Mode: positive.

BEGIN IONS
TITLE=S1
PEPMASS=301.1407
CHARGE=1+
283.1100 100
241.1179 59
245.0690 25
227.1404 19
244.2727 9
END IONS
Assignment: Ion formula probably C16H22NaO4+. Retention 16.9 min.

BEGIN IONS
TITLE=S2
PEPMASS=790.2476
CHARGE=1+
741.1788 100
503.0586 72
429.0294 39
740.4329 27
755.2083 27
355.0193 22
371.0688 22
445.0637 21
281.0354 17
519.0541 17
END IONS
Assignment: Likely siloxane background ion. A better scan would help confirm this. Retention 17.1 min.

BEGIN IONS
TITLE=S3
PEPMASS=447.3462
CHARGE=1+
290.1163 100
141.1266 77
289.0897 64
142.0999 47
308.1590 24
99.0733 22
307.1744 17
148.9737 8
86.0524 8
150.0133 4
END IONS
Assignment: Ion formula probably C28H47O4+. A better scan would help confirm this. Much of the strong signal is not assigned to this ion. Retention 16.8 min.

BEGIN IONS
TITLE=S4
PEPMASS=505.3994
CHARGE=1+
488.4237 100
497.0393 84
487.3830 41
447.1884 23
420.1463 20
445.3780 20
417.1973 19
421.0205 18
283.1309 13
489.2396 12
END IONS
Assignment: Ion formula probably C30H53N2O4+. A better scan would help confirm this. Much of the strong signal is not assigned to this ion. Retention 17.0 min.

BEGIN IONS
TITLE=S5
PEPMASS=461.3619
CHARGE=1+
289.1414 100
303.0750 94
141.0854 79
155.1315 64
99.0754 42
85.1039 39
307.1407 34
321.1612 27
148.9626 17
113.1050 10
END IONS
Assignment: Ion formula C29H49O4+; adduct and structure open. A better scan would help confirm this. Much of the strong signal is not assigned to this ion. Retention 17.1 min.

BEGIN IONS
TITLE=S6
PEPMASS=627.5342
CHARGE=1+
341.3051 100 C21H41O3+
627.5343 39 C41H71O4+ precursor
95.0853 27 C7H11+
119.0855 20 C9H11+
203.1796 20 C15H23+
133.1012 16 C10H13+
91.0540 16 C7H7+
109.1011 16 C8H13+
105.0697 15 C8H9+
395.3154 11 C24H43O4+
END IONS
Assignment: Ion formula probably C41H71O4+. Retention 17.0 min.

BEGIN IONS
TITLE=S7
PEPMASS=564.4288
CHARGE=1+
120.9954 100 C3H5O3S+
102.9847 21 C3H3O2S+
193.0165 19 C6H9O5S+
END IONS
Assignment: Likely formula C30H58O6S ([M+NH4]+, ion C30H62NO6S+). Retention 16.9 min.
Ranked candidates for C30H58O6S [M+NH4]+: Propanoic acid, 3,3'-sulfonylbis-, didodecyl ester, CCCCCCCCCCCCOC(=O)CCS(=O)(=O)CCC(=O)OCCCCCCCCCCCC: 0.46; other: 0.54

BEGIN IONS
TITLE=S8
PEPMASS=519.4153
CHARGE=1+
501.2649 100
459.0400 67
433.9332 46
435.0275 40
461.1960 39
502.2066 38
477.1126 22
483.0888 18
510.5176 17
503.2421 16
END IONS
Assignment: Ion formula probably C31H55N2O4+. A better scan would help confirm this. Much of the strong signal is not assigned to this ion. Retention 16.9 min.

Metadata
Acquired on: LTQ Velos ETD
Sample: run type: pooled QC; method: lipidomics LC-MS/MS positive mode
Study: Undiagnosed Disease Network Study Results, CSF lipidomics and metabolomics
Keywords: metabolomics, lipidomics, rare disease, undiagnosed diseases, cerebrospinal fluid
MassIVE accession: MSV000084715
